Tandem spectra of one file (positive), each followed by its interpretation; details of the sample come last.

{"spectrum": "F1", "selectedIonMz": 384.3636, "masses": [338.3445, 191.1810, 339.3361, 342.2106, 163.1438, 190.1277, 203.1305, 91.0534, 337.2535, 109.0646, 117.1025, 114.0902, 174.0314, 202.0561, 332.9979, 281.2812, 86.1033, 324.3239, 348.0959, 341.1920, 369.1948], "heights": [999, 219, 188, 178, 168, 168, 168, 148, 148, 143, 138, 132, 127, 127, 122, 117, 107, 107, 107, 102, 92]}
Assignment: Fragments with one fitting formula: 163.1438 C7H19N2O2+, 117.1025 C5H13N2O+, 91.0534 C7H7+. Observed at 565 s.

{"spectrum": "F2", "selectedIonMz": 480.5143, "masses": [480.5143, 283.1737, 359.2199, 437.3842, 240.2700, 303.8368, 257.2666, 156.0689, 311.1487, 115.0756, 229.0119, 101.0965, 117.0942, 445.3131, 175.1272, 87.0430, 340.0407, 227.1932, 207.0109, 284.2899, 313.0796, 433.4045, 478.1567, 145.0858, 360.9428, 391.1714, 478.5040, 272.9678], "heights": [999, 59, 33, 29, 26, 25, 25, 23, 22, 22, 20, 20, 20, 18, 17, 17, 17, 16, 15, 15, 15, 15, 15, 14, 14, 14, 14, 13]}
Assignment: Best ion formula, uncertain: C32H66NO+. This scan alone may not settle the call. Observed at 568 s.

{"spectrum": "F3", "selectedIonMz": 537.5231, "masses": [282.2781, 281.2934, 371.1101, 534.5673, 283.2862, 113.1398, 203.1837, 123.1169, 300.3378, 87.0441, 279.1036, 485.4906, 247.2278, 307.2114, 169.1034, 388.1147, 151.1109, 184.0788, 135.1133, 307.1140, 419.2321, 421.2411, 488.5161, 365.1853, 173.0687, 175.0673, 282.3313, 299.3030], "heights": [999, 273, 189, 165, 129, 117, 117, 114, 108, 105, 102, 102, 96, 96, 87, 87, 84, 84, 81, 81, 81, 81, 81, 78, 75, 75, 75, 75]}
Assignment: Fragments with one fitting formula: 123.1169 C9H15+, 87.0441 C4H7O2+. Observed at 572 s.

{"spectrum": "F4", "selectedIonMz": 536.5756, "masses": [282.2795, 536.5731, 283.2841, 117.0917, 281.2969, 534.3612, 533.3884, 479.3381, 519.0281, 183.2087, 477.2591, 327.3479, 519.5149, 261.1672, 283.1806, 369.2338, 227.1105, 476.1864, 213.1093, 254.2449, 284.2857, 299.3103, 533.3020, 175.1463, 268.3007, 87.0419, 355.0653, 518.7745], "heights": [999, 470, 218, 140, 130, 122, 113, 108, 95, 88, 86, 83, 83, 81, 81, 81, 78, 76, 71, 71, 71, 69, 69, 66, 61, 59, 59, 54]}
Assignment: Best ion formula, uncertain: C36H74NO+. Estimated probability 0.60. Observed at 576 s.
Annotated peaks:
- 268.3007 = C18H38N+
- 282.2795 = C18H36NO+
- 536.5731 = precursor

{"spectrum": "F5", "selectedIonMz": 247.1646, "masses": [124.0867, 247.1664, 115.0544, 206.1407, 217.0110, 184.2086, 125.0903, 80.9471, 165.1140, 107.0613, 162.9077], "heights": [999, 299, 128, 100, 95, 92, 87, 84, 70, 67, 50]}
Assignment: Composition C11H23N2O4+; not identified further. This scan alone may not settle the call. Some main peaks are unassigned, so the spectrum may be mixed. Observed at 577 s.

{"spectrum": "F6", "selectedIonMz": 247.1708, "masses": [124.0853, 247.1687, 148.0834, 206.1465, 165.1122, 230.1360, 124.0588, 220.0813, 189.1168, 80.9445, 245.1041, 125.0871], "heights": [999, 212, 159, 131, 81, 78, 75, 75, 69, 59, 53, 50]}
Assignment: Best ion formula, uncertain: C16H23O2+. This scan alone may not settle the call. Some main peaks are unassigned, so the spectrum may be mixed. Observed at 580 s.

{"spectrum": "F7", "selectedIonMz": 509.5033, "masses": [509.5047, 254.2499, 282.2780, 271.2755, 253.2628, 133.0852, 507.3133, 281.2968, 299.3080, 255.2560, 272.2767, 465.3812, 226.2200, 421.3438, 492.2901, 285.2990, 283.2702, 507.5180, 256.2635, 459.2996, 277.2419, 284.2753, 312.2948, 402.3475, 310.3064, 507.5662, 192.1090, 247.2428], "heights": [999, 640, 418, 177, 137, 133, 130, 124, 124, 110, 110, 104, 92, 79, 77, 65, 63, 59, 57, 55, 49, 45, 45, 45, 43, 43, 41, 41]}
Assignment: Best ion formula, uncertain: C32H65N2O2+. This scan alone may not settle the call. Observed at 581 s.

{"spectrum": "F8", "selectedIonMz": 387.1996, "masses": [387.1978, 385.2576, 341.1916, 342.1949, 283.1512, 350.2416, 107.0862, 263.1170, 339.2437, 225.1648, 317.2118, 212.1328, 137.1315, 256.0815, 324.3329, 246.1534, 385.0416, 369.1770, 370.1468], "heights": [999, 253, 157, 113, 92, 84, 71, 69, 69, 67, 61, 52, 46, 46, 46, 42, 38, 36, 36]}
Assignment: Fragments with one fitting formula: 137.1315 C10H17+, 107.0862 C8H11+. Observed at 589 s.

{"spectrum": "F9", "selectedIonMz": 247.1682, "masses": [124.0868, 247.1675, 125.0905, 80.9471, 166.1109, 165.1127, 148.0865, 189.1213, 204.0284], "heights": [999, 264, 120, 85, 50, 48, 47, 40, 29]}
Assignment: Best ion formula, uncertain: C16H23O2+. This scan alone may not settle the call. Observed at 591 s.

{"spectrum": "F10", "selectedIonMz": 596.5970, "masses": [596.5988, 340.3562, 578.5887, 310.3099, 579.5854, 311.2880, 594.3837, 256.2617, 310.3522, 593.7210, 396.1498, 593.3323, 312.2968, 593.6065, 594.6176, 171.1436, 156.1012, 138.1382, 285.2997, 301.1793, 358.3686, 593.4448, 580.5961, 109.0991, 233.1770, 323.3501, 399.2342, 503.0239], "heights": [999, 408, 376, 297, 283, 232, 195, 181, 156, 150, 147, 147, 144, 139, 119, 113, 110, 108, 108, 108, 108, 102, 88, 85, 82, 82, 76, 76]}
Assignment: Composition C38H78NO3+; not identified further. Observed at 601 s.

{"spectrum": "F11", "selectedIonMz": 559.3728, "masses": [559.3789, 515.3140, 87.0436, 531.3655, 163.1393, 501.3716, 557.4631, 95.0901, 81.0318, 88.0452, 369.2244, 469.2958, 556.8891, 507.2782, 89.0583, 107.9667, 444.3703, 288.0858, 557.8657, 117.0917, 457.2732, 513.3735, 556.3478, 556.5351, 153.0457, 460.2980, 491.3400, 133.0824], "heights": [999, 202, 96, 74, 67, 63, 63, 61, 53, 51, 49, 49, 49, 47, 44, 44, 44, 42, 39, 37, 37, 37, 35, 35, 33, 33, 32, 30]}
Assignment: Fragments with one fitting formula: 117.0917 C6H13O2+, 87.0436 C4H7O2+. Observed at 603 s.

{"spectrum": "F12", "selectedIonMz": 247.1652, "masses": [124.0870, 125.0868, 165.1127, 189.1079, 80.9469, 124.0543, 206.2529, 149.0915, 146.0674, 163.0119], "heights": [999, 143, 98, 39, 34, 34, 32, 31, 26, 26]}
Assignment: Composition C11H23N2O4+; not identified further. This scan alone may not settle the call. Estimated probability 0.95. Observed at 614 s.
Annotated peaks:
- 165.1127 = C7H17O4+ loss of C4H6N2

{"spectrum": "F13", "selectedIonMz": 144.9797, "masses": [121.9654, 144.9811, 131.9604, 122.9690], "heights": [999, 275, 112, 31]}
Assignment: Likely inorganic or metal-containing ion. Estimated probability 0.80. Observed at 614 s.

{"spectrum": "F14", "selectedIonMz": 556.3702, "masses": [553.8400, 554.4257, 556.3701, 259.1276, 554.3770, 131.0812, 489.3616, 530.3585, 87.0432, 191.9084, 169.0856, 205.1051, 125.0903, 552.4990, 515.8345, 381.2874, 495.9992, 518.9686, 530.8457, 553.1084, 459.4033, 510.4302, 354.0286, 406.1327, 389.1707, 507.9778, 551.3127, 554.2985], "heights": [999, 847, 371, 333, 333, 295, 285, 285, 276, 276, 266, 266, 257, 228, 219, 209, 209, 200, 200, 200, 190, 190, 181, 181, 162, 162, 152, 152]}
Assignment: Fragments with one fitting formula: 131.0812 C5H11N2O2+, 87.0432 C4H7O2+. Observed at 616 s.

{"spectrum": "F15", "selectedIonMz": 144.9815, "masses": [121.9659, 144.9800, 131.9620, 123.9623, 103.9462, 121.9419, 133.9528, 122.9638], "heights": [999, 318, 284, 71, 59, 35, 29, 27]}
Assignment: Likely inorganic or metal-containing ion. Estimated probability 0.80. Observed at 617 s.

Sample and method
Acquired on: maXis
Study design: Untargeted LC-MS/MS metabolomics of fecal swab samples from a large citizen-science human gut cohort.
This injection: run type: blank
Data set: AmericanGut3K dataset
